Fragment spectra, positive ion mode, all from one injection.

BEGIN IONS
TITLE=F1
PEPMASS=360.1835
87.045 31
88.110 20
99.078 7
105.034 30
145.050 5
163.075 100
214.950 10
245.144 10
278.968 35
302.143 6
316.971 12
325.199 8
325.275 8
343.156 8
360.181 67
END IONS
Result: Tentative composition C20H26NO5+. This scan alone may not settle the call. (p = 0.80). tR 0.7 min.

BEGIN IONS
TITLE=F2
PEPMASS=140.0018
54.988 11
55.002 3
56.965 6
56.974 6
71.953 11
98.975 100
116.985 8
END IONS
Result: Reads as inorganic or metal-containing ion. (p = 0.80). tR 1.0 min.

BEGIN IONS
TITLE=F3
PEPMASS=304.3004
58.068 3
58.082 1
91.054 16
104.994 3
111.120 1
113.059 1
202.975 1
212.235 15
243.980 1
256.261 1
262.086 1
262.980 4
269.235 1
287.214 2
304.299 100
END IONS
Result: Tentative composition C21H38N+. This spectrum alone may not be enough to confirm it. (p = 0.65). tR 1.2 min.
Chance of each structure for C21H38N [M]+: 0.47 Benzododecinium, CCCCCCCCCCCC[N+](C)(C)Cc1ccccc1; 0.53 none of these

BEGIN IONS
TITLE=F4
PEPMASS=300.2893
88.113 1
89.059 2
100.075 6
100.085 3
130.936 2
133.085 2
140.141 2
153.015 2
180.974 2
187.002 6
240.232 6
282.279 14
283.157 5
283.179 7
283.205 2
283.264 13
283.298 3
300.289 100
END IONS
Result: Ion C18H38NO2+, likely [M+H]+ of C18H37NO2; structure open. (p = 0.81). tR 1.6 min.

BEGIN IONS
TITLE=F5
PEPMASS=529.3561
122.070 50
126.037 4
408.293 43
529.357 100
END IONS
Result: Ion C30H49N4O2S+, likely [M]+ of C30H49N4O2S; structure open. Likely class: Diazines. (p = 0.88). tR 2.5 min.
Chance of each structure for C30H49N4O2S [M]+: 0.14 CCCCCCCCC=CCCCCCCCC(=O)OCCc1sc[n+](Cc2cnc(C)nc2N)c1C (in silico); 0.86 none of these

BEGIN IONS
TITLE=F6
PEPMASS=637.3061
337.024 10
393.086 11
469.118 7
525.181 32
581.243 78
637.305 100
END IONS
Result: Tentative composition C33H51O8P2+. Another ion of the same compound would help confirm this. (p = 0.76). tR 2.5 min.

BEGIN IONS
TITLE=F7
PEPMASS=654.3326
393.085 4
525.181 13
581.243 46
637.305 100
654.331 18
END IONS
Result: [M+NH4]+ of C33H50O8P2; best candidate, uncertain: CC(C)(C)c1ccc(OP2(=O)OCC3(CO2)COP(=O)(Oc2ccc(C(C)(C)C)cc2C(C)(C)C)OC3)c(C(C)(C)C)c1. (p = 0.63). tR 2.5 min.
Chance of each structure for C33H50O8P2 [M+NH4]+: 0.63 CC(C)(C)c1ccc(OP2(=O)OCC3(CO2)COP(=O)(Oc2ccc(C(C)(C)C)cc2C(C)(C)C)OC3)c(C(C)(C)C)c1; 0.37 none of these

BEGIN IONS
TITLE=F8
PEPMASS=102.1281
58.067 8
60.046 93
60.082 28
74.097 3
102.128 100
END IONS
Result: Tentative composition C6H16N+. tR 3.0 min.

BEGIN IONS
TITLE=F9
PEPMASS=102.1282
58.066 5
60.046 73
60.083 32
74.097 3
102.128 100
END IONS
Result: Tentative composition C6H16N+. tR 3.1 min.

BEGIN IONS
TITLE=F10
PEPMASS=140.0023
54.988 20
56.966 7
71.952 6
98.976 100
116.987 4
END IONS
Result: Reads as inorganic or metal-containing ion. (p = 0.80). tR 3.1 min.

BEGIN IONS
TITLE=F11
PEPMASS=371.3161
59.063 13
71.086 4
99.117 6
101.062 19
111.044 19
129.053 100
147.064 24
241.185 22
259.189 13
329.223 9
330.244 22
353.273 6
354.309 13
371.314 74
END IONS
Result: [M+H]+ of C22H42O4; best candidate, uncertain: Di(2-ethylhexyl) adipate, CCCCC(CC)COC(=O)CCCCC(=O)OCC(CC)CCCC. Likely class: Fatty Acyls. (p = 0.56). tR 3.2 min.
Chance of each structure for C22H42O4 [M+H]+: 0.56 Di(2-ethylhexyl) adipate, CCCCC(CC)COC(=O)CCCCC(=O)OCC(CC)CCCC; 0.09 Dioctyl adipate, CCCCCCCCOC(=O)CCCCC(=O)OCCCCCCCC; 0.35 none of these

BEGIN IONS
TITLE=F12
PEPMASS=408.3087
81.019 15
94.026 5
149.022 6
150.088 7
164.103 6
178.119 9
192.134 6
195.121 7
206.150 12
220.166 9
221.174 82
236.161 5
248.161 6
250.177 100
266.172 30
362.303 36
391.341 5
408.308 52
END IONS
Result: Ranked ion formulas (unconfirmed): C22H43NNaO4+ (97% of fragment height). Mass differences fit CH2O2 to 362.303. tR 3.3 min.

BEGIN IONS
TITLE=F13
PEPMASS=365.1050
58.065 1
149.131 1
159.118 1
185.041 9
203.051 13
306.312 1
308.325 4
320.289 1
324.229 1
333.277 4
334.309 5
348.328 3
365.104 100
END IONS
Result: Ion C12H22NaO11+, likely [M+Na]+ of C12H22O11; structure open. (p = 0.71). tR 3.4 min.

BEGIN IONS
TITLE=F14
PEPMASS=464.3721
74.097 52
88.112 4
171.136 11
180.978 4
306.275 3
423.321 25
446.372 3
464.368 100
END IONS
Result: Tentative composition C28H50NO4+. Likely class: Steroids and steroid derivatives. This scan alone may not settle the call. (p = 0.74). tR 3.5 min.

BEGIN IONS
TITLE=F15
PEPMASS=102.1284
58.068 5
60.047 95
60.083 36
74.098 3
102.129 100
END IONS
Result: Tentative composition C6H16N+. tR 4.2 min.

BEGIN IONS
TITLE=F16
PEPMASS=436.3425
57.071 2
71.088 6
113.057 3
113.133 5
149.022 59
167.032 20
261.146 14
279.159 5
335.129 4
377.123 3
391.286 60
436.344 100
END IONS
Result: Main product ions: 391.286 C24H39O4+, 167.032 C8H7O4+, 149.022 C8H5O3+. Ion C26H46NO4+, likely [M+NH4]+ of C26H42O4; structure open. Likely class: Benzene and substituted derivatives. (p = 0.87). tR 4.3 min.

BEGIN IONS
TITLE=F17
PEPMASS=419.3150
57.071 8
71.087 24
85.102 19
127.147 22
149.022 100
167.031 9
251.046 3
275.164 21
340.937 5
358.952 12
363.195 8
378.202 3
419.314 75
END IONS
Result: Tentative composition C26H43O4+. This spectrum alone may not be enough to confirm it. (p = 0.56). tR 4.6 min.
Chance of each structure for C26H42O4 [M+H]+: 0.18 Diisononyl phthalate, CC(C)CCCCCCOC(=O)c1ccccc1C(=O)OCCCCCCC(C)C; 0.03 Bis(3,5,5-trimethylhexyl) phthalate, CC(CCOC(=O)c1ccccc1C(=O)OCCC(C)CC(C)(C)C)CC(C)(C)C; 0.79 none of these

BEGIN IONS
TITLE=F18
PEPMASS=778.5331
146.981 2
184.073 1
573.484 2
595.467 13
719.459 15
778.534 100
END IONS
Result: Tentative composition C42H78NNaO8P+. Likely class: Glycerophospholipids. (p = 0.51). tR 5.8 min.

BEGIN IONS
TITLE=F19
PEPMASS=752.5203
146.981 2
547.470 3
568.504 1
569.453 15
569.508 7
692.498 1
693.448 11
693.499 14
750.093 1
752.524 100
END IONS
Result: Ranked ion formulas (unconfirmed): C40H76NNaO8P+ (96% of fragment height). Mass differences fit C3H9N to 693.448. tR 6.0 min.

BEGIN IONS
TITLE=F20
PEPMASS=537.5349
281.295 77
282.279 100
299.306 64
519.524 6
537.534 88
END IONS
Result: Peaks explained: 282.279 C18H36NO+, 281.295 C18H37N2+. [M+H]+ of C34H68N2O2; probably N-[2-(hexadecanoylamino)ethyl]hexadecanamide, CCCCCCCCCCCCCCCC(=O)NCCNC(=O)CCCCCCCCCCCCCCC or a near isomer. Likely class: Fatty Acyls. (p = 0.74). tR 7.3 min.
Chance of each structure for C34H68N2O2 [M+H]+: 0.74 N-[2-(hexadecanoylamino)ethyl]hexadecanamide, CCCCCCCCCCCCCCCC(=O)NCCNC(=O)CCCCCCCCCCCCCCC; 0.26 none of these

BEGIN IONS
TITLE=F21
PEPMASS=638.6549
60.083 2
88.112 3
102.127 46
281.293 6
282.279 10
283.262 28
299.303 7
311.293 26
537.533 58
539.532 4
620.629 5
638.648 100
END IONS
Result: By mass alone: 102.127 C6H16N+, 88.112 C5H14N+. tR 7.6 min.

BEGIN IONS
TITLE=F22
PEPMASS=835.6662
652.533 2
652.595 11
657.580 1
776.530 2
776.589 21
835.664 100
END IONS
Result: Likely the lipid SM 42:2;O2 (C47H93N2O6P, [M+Na]+). (p = 0.82). tR 7.6 min.

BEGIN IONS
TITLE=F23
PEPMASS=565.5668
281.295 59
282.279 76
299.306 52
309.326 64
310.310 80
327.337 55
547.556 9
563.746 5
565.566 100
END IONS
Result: Peaks explained: 327.337 C20H43N2O+, 310.310 C20H40NO+, 309.326 C20H41N2+, 299.306 C18H39N2O+, 282.279 C18H36NO+, 281.295 C18H37N2+. Tentatively N-[2-(hexadecanoylamino)ethyl]octadecanamide, CCCCCCCCCCCCCCCCCC(=O)NCCNC(=O)CCCCCCCCCCCCCCC or a related isomer (C36H72N2O2, [M+H]+). Likely class: Fatty Acyls. (p = 0.57). tR 7.8 min.
Chance of each structure for C36H72N2O2 [M+H]+: 0.57 N-[2-(hexadecanoylamino)ethyl]octadecanamide, CCCCCCCCCCCCCCCCCC(=O)NCCNC(=O)CCCCCCCCCCCCCCC; 0.43 none of these

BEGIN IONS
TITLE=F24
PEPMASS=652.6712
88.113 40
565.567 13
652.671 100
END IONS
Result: Ranked ion formulas (unconfirmed): C46H86N+ (60% of fragment height). By mass alone: 88.113 C5H14N+. tR 7.9 min.

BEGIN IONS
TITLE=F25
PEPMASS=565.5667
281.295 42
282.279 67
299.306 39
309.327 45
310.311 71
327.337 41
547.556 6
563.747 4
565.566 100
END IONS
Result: Main product ions: 327.337 C20H43N2O+, 310.311 C20H40NO+, 309.327 C20H41N2+, 299.306 C18H39N2O+, 282.279 C18H36NO+, 281.295 C18H37N2+. Tentatively N-[2-(hexadecanoylamino)ethyl]octadecanamide, CCCCCCCCCCCCCCCCCC(=O)NCCNC(=O)CCCCCCCCCCCCCCC or a related isomer (C36H72N2O2, [M+H]+). Likely class: Fatty Acyls. (p = 0.57). tR 8.2 min.
Chance of each structure for C36H72N2O2 [M+H]+: 0.57 N-[2-(hexadecanoylamino)ethyl]octadecanamide, CCCCCCCCCCCCCCCCCC(=O)NCCNC(=O)CCCCCCCCCCCCCCC; 0.43 none of these

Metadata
Species: Homo sapiens
Material: cells
Strain: Huh7 Lok cell line
Genotype: non-target control
Method: QTOF positive mode
Medium: delipidated serum DMEM
Treatment: oleic acid
Dose: 200 uM
Time: 24 h
Project: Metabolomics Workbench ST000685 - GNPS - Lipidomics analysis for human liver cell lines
Keywords: Metabolomics Workbench, ST000685, MS analysis
MassIVE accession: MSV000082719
